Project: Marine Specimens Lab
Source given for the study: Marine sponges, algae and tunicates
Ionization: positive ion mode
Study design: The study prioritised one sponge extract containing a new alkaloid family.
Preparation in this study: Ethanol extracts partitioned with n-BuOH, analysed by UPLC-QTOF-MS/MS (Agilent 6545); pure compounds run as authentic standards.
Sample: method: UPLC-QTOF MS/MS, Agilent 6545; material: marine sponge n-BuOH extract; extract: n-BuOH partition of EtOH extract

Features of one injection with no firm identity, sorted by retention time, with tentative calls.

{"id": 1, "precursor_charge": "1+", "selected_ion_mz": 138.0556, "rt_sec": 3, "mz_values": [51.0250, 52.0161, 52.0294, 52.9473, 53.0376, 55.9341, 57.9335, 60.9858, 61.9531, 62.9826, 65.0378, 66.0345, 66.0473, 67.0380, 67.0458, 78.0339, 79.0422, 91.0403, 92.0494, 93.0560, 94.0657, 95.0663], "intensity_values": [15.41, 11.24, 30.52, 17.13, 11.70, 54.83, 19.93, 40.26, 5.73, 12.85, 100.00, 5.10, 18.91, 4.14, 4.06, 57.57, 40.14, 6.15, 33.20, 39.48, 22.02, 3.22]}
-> Ion formula C7H8NO2+; adduct and structure open. A better scan would help confirm this. Confidence 0.98.
Assigned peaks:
- 53.0376 C4H5+ (C3H3NO2 lost)
- 65.0378 C5H5+ (C2H3NO2 lost)
- 66.0345 C4H4N+ (C3H4O2 lost)
- 78.0339 C5H4N+ (C2H4O2 lost)
- 92.0494 C6H6N+ (CH2O2 lost)
- 94.0657 C6H8N+ (CO2 lost)

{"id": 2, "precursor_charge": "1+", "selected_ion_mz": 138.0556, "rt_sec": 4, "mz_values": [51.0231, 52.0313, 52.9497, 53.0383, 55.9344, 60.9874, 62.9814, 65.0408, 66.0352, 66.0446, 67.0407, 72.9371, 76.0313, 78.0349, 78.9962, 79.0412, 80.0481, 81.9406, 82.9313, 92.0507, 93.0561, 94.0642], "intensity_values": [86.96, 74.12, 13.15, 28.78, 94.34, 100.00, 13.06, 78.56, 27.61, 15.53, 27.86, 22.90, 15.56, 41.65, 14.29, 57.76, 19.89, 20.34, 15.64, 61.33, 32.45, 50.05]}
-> Ion formula C7H8NO2+; adduct and structure open. Confidence 1.00.
Assigned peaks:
- 51.0231 C4H3+ (C3H5NO2 lost)
- 53.0383 C4H5+ (C3H3NO2 lost)
- 66.0352 C4H4N+ (C3H4O2 lost)
- 78.0349 C5H4N+ (C2H4O2 lost)
- 80.0481 C5H6N+ (C2H2O2 lost)
- 92.0507 C6H6N+ (CH2O2 lost)
- 94.0642 C6H8N+ (CO2 lost)

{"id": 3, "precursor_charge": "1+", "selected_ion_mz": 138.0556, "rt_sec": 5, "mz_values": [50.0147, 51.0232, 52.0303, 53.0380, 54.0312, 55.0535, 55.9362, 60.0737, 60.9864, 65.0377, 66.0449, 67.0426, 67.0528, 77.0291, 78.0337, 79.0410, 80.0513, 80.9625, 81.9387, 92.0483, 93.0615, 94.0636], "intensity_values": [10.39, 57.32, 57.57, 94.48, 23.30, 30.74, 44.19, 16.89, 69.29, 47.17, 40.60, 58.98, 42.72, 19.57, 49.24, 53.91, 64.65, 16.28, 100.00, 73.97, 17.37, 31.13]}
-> Best ion formula, uncertain: C7H8NO2+. Confidence 0.87.
Assigned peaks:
- 51.0232 C4H3+ (C3H5NO2 lost)
- 53.0380 C4H5+ (C3H3NO2 lost)
- 55.0535 C4H7+ (C3HNO2 lost)
- 65.0377 C5H5+ (C2H3NO2 lost)
- 67.0528 C5H7+ (C2HNO2 lost)
- 78.0337 C5H4N+ (C2H4O2 lost)
- 92.0483 C6H6N+ (CH2O2 lost)
- 94.0636 C6H8N+ (CO2 lost)

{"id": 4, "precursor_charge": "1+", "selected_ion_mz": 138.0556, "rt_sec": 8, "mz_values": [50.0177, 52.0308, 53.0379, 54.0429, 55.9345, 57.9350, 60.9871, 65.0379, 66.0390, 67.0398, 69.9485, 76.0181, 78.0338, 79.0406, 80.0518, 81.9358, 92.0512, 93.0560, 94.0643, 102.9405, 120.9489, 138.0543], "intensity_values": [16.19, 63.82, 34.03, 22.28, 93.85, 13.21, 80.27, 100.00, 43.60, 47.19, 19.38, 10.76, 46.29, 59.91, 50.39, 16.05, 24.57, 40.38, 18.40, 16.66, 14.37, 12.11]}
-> Ion formula C7H8NO2+; adduct and structure open. A better scan would help confirm this. Some main peaks are unassigned, so the spectrum may be mixed.

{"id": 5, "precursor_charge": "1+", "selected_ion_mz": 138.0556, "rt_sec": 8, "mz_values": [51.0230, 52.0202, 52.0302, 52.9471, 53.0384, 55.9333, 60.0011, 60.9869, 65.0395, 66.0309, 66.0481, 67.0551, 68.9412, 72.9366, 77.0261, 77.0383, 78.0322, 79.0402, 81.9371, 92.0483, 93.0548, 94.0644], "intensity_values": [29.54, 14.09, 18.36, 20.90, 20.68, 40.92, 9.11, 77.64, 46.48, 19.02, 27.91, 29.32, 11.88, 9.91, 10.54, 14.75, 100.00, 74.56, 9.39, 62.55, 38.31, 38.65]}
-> Ion formula C7H8NO2+; adduct and structure open. Likely class: Pyridines and derivatives. A better scan would help confirm this. Confidence 0.98.
Assigned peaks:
- 51.0230 C4H3+ (C3H5NO2 lost)
- 53.0384 C4H5+ (C3H3NO2 lost)
- 65.0395 C5H5+ (C2H3NO2 lost)
- 67.0551 C5H7+ (C2HNO2 lost)
- 77.0383 C6H5+ (CH3NO2 lost)
- 78.0322 C5H4N+ (C2H4O2 lost)
- 92.0483 C6H6N+ (CH2O2 lost)
- 94.0644 C6H8N+ (CO2 lost)

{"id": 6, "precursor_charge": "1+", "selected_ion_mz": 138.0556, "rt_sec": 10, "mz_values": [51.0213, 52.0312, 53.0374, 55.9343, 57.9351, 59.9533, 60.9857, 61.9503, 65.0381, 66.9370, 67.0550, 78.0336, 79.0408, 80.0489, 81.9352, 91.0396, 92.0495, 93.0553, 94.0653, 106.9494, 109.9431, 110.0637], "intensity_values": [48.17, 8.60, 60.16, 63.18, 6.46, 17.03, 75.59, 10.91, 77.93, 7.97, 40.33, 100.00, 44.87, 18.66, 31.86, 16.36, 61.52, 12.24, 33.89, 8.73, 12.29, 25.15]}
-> Ion formula C7H8NO2+; adduct and structure open. A better scan would help confirm this. Confidence 0.97.
Assigned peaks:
- 53.0374 C4H5+ (C3H3NO2 lost)
- 65.0381 C5H5+ (C2H3NO2 lost)
- 67.0550 C5H7+ (C2HNO2 lost)
- 78.0336 C5H4N+ (C2H4O2 lost)
- 80.0489 C5H6N+ (C2H2O2 lost)
- 92.0495 C6H6N+ (CH2O2 lost)
- 94.0653 C6H8N+ (CO2 lost)

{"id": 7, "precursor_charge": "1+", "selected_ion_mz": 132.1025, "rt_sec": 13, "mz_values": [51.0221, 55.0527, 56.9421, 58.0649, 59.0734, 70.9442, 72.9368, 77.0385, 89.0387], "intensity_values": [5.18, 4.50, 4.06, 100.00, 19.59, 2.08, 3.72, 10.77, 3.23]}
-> Ion C6H14NO2+, likely [M+H]+ of C6H13NO2; structure open. Confidence 0.73.
Possible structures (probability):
- Alanine betaine, CC(C(=O)[O-])[N+](C)(C)C as [M+H]+ 0.33
- (2-methoxy-2-oxoethyl)-trimethylazanium, COC(=O)C[N+](C)(C)C as [M]+ 0.07
- Beta-alanine betaine, C[N+](C)(C)CCC(=O)[O-] as [M+H]+ 0.04
- (3-hydroxy-2-oxopropyl)-trimethylazanium, C[N+](C)(C)CC(=O)CO as [M]+ 0.04
- not listed 0.52
Assigned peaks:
- 51.0221 C4H3+ (C2H11NO2 lost)
- 55.0527 C4H7+ (C2H7NO2 lost)
- 58.0649 C3H8N+ (C3H6O2 lost)

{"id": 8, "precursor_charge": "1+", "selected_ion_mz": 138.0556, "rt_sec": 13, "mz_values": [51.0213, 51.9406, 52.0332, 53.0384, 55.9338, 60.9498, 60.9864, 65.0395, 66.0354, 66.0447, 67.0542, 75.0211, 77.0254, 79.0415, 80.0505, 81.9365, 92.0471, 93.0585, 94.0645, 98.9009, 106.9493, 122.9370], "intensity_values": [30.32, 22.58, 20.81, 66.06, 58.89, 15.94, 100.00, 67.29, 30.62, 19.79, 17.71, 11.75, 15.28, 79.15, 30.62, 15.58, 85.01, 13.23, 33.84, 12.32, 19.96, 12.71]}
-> Ion formula C7H8NO2+; adduct and structure open. A better scan would help confirm this.

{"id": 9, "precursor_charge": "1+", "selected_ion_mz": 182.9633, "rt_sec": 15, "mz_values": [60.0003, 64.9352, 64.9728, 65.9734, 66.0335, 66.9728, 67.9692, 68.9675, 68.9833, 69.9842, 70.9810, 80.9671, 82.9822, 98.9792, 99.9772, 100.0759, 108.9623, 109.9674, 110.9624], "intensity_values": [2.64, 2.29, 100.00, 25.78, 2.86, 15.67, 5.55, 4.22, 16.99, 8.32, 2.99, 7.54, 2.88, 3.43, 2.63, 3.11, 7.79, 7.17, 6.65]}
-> Reads as inorganic or metal-containing ion. Confidence 0.80.

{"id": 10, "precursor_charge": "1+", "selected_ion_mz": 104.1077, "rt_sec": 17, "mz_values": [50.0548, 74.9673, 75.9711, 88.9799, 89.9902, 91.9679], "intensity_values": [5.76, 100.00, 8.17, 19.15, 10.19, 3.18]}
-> Ion formula C5H14NO+; adduct and structure open. A better scan would help confirm this. Some main peaks are unassigned, so the spectrum may be mixed.

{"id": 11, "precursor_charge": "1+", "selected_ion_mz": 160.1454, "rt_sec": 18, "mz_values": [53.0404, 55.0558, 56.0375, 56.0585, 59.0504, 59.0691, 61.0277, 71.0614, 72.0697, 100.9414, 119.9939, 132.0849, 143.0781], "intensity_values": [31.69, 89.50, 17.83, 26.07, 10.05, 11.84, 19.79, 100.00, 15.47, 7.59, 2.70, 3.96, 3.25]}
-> Small ions: 71.0614 C3H7N2+, 59.0504 C3H7O+. No confident formula. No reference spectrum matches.

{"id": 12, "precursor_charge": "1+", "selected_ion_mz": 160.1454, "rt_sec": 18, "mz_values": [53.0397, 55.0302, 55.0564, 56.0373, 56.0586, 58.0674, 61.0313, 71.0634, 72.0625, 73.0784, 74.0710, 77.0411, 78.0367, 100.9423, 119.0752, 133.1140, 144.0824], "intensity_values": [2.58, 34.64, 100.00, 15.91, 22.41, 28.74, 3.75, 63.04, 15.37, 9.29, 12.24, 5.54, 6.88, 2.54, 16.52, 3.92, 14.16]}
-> Small ions: 74.0710 C2H8N3+. No confident formula. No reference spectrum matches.

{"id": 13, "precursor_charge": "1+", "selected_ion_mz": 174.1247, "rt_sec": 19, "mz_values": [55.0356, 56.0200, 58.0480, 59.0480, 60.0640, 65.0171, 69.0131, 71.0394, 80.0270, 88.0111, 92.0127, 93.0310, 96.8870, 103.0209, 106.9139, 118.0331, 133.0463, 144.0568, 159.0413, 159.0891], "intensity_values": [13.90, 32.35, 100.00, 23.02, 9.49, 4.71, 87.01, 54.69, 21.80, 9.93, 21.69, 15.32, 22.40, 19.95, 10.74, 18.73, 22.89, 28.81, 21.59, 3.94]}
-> Best ion formula, uncertain: C7H16N3O2+. A better scan would help confirm this. Some main peaks are unassigned, so the spectrum may be mixed.

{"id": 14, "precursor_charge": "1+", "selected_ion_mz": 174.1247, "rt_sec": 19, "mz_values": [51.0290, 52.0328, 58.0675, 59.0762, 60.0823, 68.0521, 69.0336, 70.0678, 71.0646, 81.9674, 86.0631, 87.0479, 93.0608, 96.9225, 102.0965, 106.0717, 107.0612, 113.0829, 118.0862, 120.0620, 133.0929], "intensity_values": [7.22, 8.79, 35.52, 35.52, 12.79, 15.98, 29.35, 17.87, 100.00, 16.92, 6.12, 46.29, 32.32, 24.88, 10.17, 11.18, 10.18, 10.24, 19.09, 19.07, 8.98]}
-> Best ion formula, uncertain: C7H16N3O2+. A better scan would help confirm this. Some main peaks are unassigned, so the spectrum may be mixed.

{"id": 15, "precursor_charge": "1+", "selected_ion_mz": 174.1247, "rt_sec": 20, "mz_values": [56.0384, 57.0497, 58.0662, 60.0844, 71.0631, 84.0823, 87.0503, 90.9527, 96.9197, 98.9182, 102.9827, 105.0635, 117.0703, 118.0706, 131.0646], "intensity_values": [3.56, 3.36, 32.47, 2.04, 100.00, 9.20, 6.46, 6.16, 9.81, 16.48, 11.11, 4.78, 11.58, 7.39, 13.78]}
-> Best ion formula, uncertain: C7H16N3O2+. A better scan would help confirm this. Some main peaks are unassigned, so the spectrum may be mixed.

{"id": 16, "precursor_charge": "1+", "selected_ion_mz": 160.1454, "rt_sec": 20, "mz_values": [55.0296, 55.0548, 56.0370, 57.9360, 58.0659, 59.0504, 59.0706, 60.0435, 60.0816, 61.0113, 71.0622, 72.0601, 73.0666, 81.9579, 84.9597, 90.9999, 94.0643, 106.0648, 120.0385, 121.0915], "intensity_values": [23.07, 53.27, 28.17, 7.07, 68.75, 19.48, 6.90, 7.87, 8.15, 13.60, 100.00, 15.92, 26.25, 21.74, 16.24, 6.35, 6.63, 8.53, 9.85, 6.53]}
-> Small ions: 60.0816 C3H10N+, 60.0435 C2H6NO+, 59.0504 C3H7O+, 58.0659 C3H8N+, 55.0548 C4H7+. No confident formula. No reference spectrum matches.

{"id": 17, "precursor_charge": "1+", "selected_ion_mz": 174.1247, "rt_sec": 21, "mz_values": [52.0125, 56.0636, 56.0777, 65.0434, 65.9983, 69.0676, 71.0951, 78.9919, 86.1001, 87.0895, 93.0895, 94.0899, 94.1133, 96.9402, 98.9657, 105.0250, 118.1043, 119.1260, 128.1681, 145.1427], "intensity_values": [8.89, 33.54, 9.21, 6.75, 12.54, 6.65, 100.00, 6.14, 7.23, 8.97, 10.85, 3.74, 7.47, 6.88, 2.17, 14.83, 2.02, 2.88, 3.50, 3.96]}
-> Best ion formula, uncertain: C7H16N3O2+. A better scan would help confirm this. Some main peaks are unassigned, so the spectrum may be mixed.

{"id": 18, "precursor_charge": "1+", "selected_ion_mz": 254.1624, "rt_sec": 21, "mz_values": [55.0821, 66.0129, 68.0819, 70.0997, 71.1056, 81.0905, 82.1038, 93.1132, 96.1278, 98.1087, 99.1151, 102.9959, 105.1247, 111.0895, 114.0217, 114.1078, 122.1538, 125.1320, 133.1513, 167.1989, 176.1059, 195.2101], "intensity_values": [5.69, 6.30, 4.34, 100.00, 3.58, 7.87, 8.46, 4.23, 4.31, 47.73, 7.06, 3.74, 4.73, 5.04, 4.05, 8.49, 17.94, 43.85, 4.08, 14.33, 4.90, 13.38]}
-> Best ion formula, uncertain: C11H20N5O2+. A better scan would help confirm this. Some main peaks are unassigned, so the spectrum may be mixed.

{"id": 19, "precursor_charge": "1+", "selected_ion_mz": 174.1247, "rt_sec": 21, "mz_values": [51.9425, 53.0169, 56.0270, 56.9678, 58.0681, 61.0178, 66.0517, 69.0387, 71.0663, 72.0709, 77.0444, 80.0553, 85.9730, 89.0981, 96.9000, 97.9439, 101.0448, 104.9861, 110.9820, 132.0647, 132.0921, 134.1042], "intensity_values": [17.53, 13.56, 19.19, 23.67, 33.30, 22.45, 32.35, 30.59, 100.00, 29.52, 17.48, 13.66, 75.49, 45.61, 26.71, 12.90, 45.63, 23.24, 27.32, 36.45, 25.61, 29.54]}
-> Best ion formula, uncertain: C7H16N3O2+. A better scan would help confirm this. Some main peaks are unassigned, so the spectrum may be mixed.

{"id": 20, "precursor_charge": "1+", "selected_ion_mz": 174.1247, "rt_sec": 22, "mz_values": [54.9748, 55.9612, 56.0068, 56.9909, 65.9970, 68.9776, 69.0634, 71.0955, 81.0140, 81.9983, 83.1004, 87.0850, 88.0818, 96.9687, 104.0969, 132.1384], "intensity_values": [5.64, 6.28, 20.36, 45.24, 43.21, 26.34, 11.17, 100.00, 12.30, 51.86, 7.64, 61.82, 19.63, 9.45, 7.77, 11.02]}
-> Best ion formula, uncertain: C7H16N3O2+. A better scan would help confirm this. Some main peaks are unassigned, so the spectrum may be mixed.

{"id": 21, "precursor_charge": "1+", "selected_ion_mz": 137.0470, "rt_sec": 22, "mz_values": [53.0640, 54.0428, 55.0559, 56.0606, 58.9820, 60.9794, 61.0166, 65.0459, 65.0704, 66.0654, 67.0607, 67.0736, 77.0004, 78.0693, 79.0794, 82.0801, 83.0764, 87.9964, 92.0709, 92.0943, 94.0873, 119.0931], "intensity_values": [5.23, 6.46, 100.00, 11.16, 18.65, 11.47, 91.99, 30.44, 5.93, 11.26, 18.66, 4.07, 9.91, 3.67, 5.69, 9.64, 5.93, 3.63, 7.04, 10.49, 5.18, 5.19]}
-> Best ion formula, uncertain: C5H10KN2+. Another ion of the same compound would help confirm this. Some main peaks are unassigned, so the spectrum may be mixed.

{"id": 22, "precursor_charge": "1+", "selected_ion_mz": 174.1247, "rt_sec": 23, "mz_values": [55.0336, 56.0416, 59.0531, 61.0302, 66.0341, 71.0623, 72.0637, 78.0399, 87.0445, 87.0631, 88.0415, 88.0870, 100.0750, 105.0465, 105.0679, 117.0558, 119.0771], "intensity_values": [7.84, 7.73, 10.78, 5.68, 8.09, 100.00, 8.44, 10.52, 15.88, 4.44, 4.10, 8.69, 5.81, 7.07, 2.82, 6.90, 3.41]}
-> Best ion formula, uncertain: C7H16N3O2+. A better scan would help confirm this. Some main peaks are unassigned, so the spectrum may be mixed.
